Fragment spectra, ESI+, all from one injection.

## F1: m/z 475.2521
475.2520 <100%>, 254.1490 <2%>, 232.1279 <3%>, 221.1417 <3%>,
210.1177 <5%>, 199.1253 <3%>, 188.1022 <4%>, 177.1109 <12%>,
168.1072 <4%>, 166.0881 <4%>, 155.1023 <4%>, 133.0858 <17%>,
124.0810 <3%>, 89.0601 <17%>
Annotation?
C21H40NaO10+; most likely C21H40O10 as [M+Na]+. No structure assigned. This ion alone may not settle the call. Eluted at 224 s.
Assigned peaks: m/z 89.0601 C4H9O2+; m/z 475.2520 precursor

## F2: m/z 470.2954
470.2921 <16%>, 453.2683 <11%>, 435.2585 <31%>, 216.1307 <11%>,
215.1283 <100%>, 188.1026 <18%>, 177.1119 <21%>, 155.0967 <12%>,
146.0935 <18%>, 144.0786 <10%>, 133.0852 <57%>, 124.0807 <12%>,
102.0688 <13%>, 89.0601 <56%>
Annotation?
C21H44NO10+; most likely C21H40O10 as [M+NH4]+. No structure assigned. Eluted at 224 s.
Assigned peaks: m/z 89.0601 C4H9O2+; m/z 215.1283 C11H19O4+; m/z 435.2585 C21H39O9+ loss of H2O + NH3; m/z 453.2683 C21H41O10+ loss of NH3; m/z 470.2921 precursor
Chance of each structure for C21H40O10 [M+NH4]+: O=C(O)CCCCCCCC(=O)OCCOCCOCCOCCOCCOCCO (in silico), p=0.17; something else, p=0.83

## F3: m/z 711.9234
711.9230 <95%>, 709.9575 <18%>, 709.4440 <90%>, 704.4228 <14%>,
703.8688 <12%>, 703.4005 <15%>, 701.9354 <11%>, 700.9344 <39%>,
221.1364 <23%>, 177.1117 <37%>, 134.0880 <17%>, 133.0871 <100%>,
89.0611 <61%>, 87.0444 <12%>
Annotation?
Low-mass fragments fit 87.0444 C4H7O2+. No formula scored well. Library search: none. Eluted at 224 s.

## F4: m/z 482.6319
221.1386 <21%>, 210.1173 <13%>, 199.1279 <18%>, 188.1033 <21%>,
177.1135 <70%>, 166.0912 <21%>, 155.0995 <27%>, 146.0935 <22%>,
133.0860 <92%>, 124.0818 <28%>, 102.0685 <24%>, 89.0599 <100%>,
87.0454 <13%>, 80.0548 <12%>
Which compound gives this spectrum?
Low-mass fragments fit 89.0599 C4H9O2+. No formula scored well. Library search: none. Eluted at 225 s.

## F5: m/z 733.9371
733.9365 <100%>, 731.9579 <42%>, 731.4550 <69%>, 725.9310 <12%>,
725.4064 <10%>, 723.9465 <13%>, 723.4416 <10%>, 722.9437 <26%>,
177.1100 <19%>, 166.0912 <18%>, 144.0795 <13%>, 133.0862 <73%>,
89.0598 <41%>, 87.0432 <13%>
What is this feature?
Low-mass fragments fit 89.0598 C4H9O2+, 87.0432 C4H7O2+. No formula scored well. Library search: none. Eluted at 225 s.

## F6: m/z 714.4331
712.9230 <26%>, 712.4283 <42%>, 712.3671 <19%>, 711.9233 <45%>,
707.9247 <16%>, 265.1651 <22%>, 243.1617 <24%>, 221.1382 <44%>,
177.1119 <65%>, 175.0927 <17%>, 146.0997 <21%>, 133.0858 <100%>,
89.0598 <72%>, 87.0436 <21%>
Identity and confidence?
Low-mass fragments fit 89.0598 C4H9O2+, 87.0436 C4H7O2+. No formula scored well. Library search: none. Eluted at 225 s.

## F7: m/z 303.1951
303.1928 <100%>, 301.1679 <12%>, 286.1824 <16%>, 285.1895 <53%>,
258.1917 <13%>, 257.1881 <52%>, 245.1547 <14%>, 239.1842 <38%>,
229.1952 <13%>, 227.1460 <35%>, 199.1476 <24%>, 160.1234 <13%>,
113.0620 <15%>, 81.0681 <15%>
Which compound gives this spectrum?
Composition C19H27O3+; not identified further. Eluted at 226 s.

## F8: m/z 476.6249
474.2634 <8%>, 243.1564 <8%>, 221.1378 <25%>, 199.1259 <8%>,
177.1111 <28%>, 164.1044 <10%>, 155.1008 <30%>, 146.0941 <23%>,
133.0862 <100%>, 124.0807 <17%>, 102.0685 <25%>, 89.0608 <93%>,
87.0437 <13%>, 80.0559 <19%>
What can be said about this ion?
Low-mass fragments fit 87.0437 C4H7O2+. No formula scored well. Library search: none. Eluted at 226 s.

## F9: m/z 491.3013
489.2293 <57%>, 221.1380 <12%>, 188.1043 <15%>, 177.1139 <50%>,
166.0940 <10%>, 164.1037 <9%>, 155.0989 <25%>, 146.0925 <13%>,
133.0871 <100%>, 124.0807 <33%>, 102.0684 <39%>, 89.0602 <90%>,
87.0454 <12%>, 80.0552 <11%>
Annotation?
Best ion formula, uncertain: C28H43O7+. This ion alone may not settle the call. Eluted at 227 s.

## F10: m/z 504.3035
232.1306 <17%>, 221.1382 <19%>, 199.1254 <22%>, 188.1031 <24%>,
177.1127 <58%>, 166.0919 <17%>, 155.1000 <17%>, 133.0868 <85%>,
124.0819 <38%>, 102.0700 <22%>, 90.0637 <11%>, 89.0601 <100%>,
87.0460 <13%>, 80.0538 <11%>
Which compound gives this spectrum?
Best ion formula, uncertain: C21H46NO12+. This scan alone may not settle the call. Eluted at 227 s.

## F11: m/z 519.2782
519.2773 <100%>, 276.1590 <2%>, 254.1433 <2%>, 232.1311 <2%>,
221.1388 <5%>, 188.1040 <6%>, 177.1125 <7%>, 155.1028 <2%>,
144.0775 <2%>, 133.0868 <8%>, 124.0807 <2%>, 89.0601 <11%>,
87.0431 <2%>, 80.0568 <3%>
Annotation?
Best ion formula, uncertain: C25H43O11+. This scan alone may not settle the call. Eluted at 228 s.
Assigned peaks: m/z 87.0431 C4H7O2+; m/z 89.0601 C4H9O2+; m/z 221.1388 C10H21O5+; m/z 519.2773 precursor
Chance of each structure for C25H42O11 [M+H]+: O=Cc1ccc(OCCOCCOCCOCCOCCOCCOCCOCCOCCO)cc1, p=0.17; something else, p=0.83

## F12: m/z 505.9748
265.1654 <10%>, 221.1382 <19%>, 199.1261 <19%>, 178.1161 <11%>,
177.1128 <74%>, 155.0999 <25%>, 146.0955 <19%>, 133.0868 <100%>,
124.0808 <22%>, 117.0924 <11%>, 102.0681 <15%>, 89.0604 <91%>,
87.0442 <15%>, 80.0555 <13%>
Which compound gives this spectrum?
Low-mass fragments fit 146.0955 C10H12N+, 89.0604 C4H9O2+, 87.0442 C4H7O2+. No formula scored well. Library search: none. Eluted at 228 s.

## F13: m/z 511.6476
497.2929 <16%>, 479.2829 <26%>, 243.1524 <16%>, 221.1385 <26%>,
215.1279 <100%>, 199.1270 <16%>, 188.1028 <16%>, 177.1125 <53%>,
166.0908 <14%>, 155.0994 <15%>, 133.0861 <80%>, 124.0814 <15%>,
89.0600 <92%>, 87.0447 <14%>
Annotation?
Low-mass fragments fit 89.0600 C4H9O2+, 87.0447 C4H7O2+. No formula scored well. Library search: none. Eluted at 228 s.

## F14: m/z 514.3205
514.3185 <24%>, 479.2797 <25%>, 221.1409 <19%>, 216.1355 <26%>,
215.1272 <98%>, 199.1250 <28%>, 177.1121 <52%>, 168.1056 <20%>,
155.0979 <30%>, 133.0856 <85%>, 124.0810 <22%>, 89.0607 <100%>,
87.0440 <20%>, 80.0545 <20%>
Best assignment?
C23H48NO11+; most likely C23H44O11 as [M+NH4]+. No structure assigned. Eluted at 229 s.

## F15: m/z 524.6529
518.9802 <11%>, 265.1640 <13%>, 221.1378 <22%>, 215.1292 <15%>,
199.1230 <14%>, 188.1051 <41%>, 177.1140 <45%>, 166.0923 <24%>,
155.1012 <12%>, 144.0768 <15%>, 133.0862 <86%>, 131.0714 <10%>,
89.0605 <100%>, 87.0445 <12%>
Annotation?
Low-mass fragments fit 89.0605 C4H9O2+, 87.0445 C4H7O2+. No formula scored well. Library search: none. Eluted at 229 s.

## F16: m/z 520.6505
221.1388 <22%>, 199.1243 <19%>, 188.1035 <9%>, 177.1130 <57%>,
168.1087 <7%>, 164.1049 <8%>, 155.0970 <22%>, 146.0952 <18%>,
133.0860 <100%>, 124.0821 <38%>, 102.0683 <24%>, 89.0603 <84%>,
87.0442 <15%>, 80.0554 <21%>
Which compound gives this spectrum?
Low-mass fragments fit 89.0603 C4H9O2+, 87.0442 C4H7O2+. No formula scored well. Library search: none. Eluted at 229 s.

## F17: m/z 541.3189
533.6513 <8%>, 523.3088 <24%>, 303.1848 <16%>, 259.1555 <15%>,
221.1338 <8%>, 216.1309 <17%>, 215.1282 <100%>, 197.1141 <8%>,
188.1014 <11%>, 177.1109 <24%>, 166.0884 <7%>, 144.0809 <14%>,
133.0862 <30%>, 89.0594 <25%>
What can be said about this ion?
C25H49O12+; most likely C25H48O12 as [M+H]+. No structure assigned. This scan alone may not settle the call. Eluted at 230 s.
Assigned peaks: m/z 89.0594 C4H9O2+; m/z 215.1282 C11H19O4+; m/z 523.3088 C25H47O11+ loss of H2O
Chance of each structure for C25H48O12 [M+H]+: O=C(O)CCCCCCCC(=O)OCCOCCOCCOCCOCCOCCOCCOCCO (in silico), p=0.15; something else, p=0.85

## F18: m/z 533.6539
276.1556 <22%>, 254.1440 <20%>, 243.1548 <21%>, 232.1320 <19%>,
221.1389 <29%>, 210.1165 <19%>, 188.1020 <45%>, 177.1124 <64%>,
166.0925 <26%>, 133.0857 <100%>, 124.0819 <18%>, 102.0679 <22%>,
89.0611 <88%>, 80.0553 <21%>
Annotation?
No formula scored well. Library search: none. Eluted at 230 s.

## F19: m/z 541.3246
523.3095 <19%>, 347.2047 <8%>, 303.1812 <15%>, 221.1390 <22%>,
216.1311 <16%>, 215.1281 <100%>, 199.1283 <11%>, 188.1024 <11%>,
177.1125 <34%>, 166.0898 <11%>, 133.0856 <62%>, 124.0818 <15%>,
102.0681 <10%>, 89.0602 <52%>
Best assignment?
C25H49O12+; most likely C25H48O12 as [M+H]+. No structure assigned. This scan alone may not settle the call. Eluted at 230 s.
Assigned peaks: m/z 89.0602 C4H9O2+; m/z 215.1281 C11H19O4+; m/z 221.1390 C10H21O5+; m/z 303.1812 C15H27O6+; m/z 347.2047 C17H31O7+; m/z 523.3095 C25H47O11+ loss of H2O
Chance of each structure for C25H48O12 [M+H]+: O=C(O)CCCCCCCC(=O)OCCOCCOCCOCCOCCOCCOCCOCCO (in silico), p=0.14; something else, p=0.86

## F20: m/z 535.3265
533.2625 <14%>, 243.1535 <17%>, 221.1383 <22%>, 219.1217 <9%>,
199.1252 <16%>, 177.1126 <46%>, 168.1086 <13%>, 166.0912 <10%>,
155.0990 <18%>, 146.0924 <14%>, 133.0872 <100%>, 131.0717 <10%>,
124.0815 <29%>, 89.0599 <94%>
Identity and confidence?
Best ion formula, uncertain: C30H47O8+. This scan alone may not settle the call. Eluted at 231 s.

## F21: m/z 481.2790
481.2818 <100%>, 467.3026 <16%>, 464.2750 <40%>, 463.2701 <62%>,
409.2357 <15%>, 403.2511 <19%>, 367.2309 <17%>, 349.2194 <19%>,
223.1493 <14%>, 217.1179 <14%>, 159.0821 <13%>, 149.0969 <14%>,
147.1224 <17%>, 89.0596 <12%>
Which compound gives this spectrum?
Best ion formula, uncertain: C26H41O8+. This ion alone may not settle the call. Eluted at 231 s.

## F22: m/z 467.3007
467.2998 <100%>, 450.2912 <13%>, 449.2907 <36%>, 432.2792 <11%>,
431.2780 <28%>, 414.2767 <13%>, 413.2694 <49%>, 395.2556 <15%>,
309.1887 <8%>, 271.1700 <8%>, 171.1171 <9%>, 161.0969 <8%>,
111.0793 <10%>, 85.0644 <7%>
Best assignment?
C26H43O7+; most likely C26H42O7 as [M+H]+. No structure assigned. Class: Steroids and steroid derivatives. Eluted at 232 s.
Assigned peaks: m/z 85.0644 C5H9O+; m/z 111.0793 C7H11O+; m/z 171.1171 C13H15+; m/z 309.1887 C14H29O7+; m/z 395.2556 C26H35O3+ loss of H8O4; m/z 413.2694 C26H37O4+ loss of 3 H2O; m/z 414.2767 C26H38O4+•; m/z 431.2780 C26H39O5+ loss of 2 H2O; m/z 449.2907 C26H41O6+ loss of H2O; m/z 467.2998 precursor

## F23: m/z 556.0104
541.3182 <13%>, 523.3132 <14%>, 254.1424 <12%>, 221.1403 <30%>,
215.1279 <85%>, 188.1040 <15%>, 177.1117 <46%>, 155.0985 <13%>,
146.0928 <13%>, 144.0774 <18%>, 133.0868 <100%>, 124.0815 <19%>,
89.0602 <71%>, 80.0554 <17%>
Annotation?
Low-mass fragments fit 89.0602 C4H9O2+. No formula scored well. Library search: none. Eluted at 232 s.

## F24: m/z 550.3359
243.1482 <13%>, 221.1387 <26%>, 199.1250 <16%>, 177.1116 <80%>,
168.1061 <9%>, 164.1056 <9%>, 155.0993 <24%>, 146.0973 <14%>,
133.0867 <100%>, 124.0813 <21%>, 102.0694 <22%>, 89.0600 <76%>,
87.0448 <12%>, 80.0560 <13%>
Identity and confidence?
Low-mass fragments fit 89.0600 C4H9O2+, 87.0448 C4H7O2+. No formula scored well. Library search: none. Eluted at 232 s.

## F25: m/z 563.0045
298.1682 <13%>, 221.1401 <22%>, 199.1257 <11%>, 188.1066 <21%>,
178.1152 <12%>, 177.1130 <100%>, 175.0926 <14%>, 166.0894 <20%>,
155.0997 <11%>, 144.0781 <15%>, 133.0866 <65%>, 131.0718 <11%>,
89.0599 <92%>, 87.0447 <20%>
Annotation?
Low-mass fragments fit 89.0599 C4H9O2+, 87.0447 C4H7O2+. No formula scored well. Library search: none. Eluted at 232 s.

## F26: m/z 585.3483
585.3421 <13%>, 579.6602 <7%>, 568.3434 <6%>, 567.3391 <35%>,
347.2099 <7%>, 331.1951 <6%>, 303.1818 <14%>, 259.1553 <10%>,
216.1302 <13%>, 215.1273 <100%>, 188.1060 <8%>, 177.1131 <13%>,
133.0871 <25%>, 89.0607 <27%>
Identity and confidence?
C27H53O13+; most likely C27H52O13 as [M+H]+. No structure assigned. This scan alone may not settle the call. Eluted at 233 s.
Assigned peaks: m/z 215.1273 C11H19O4+; m/z 567.3391 C27H51O12+ loss of H2O; m/z 585.3421 precursor
Chance of each structure for C27H52O13 [M+H]+: O=C(O)CCCCCCCC(=O)OCCOCCOCCOCCOCCOCCOCCOCCOCCO (in silico), p=0.07; C#CCOCCOCCOCCOCCOCCOCCOCCOCCOCCOCCOCCOCCO, p=0.05; something else, p=0.88

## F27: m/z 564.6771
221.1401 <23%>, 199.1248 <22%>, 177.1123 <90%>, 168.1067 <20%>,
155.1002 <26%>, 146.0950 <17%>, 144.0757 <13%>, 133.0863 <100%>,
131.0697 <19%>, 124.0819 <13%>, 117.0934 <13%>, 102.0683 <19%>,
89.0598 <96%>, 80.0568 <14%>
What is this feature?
Low-mass fragments fit 144.0757 C5H10N3O2+, 89.0598 C4H9O2+. No formula scored well. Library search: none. Eluted at 233 s.

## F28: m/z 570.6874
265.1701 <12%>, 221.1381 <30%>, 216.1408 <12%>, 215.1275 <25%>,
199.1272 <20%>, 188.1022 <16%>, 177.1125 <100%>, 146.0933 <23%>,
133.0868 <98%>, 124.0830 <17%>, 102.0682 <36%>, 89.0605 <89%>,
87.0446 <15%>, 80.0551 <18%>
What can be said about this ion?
Low-mass fragments fit 89.0605 C4H9O2+, 87.0446 C4H7O2+. No formula scored well. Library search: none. Eluted at 234 s.

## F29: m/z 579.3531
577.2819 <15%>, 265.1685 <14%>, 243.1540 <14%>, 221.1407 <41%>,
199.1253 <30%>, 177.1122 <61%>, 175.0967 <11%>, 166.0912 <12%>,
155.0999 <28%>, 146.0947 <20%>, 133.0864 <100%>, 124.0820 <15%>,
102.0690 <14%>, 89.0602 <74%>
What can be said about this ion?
Best ion formula, uncertain: C32H51O9+. This scan alone may not settle the call. Eluted at 234 s.
Assigned peaks: m/z 175.0967 C8H15O4+

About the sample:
Source: Homo sapiens
Instrument: maXis impact HD
Study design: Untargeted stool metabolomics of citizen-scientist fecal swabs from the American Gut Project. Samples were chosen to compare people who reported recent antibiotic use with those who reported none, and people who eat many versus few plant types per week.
Extract: 90% ethanol-water
Method: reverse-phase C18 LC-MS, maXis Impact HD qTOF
Material: stool (fecal swab)
Dataset: American Gut Phase 1 - Metabolomics
